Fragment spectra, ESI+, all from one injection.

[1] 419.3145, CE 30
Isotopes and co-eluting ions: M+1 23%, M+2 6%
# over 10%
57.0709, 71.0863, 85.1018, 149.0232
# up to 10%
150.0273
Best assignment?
Small ions: 85.1018 C6H13+, 71.0863 C5H11+. No formula scored well. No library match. RT 0.9 min.

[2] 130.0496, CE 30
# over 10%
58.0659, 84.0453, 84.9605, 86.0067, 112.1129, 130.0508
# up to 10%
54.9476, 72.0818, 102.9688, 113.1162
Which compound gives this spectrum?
Ion C5H8NO3+, likely [M+H]+ of C5H7NO3; structure open. RT 0.9 min.

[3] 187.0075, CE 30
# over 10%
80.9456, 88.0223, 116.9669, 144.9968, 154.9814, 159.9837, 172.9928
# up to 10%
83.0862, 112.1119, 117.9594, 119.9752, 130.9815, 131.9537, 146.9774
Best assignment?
Losses from the precursor: CH4O to 154.9814, C2H2O to 144.9968. No formula scored well. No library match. RT 1.0 min.

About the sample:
Source: Homo sapiens
MS platform: Agilent 6545 QTOF
Sample metadata: material: breast cancer cells; strain: MDA-MB-231; genotype: KDM2B knockdown (shKDM2B); extract: 80% methanol; chromatography: Reversed phase; Agilent InfityLab Poroshell 120 SB-C18 (100 x 2.1mm, 2.7um)
Data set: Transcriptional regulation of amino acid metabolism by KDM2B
